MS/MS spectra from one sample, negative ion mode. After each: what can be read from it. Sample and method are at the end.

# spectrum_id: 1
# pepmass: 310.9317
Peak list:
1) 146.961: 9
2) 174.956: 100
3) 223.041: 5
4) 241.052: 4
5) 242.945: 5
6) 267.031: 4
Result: Likely inorganic or metal-containing ion. Estimated probability 0.80. RT = 471 s CE 25.

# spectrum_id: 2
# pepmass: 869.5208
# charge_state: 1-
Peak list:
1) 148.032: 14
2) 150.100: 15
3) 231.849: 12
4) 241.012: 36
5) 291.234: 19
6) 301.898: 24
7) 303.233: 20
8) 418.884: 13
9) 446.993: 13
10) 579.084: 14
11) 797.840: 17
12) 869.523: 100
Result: Ion formula probably C46H78O13P-. RT = 472 s CE 25.

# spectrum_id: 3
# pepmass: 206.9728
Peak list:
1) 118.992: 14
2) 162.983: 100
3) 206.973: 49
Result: Likely inorganic or metal-containing ion. Estimated probability 0.80. RT = 473 s CE 25.

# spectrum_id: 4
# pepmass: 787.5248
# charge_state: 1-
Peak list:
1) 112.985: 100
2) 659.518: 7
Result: The ion is C39H77N2NaO10P-. Another ion of the same compound would help confirm this. RT = 474 s CE 25.

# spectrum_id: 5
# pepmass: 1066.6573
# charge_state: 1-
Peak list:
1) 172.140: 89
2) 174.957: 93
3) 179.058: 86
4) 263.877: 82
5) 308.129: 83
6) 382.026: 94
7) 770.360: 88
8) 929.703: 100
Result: Ion formula probably C53H96NO20-. Some main peaks are unassigned, so the spectrum may be mixed. RT = 475 s CE 25.

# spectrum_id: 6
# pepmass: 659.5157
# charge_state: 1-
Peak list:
1) 78.958: 13
2) 168.043: 41 C4H11NO4P-
3) 659.516: 100 C36H72N2O6P- (precursor)
Result: Tentatively the lipid SM 31:1;O2 (C36H73N2O6P, [M-H]-). Estimated probability 0.51. RT = 477 s CE 25.

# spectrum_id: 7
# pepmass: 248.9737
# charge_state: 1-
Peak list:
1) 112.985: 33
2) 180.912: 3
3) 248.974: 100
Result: Likely inorganic or metal-containing ion. This scan alone may not settle the call. Estimated probability 0.78. RT = 477 s CE 25.

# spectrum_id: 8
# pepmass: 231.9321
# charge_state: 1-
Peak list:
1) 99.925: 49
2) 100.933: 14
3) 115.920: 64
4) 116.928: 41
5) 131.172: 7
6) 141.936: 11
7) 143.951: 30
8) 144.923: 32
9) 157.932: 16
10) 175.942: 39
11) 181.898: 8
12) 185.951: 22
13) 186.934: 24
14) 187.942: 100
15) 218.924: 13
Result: Likely inorganic or metal-containing ion. Estimated probability 0.80. RT = 477 s CE 25.

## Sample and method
Sample origin: Homo sapiens
MS platform: ABI Sciex 6600 TripleTOF
Preparation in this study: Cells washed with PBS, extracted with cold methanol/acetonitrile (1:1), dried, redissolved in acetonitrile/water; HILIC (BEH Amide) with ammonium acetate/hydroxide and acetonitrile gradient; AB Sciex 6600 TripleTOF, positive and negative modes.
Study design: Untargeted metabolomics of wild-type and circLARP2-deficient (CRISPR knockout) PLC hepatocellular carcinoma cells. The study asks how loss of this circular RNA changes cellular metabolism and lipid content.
Genotype: circLARP2 knockout
Strain: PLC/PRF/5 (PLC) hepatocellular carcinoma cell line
Material: Cultured cells
This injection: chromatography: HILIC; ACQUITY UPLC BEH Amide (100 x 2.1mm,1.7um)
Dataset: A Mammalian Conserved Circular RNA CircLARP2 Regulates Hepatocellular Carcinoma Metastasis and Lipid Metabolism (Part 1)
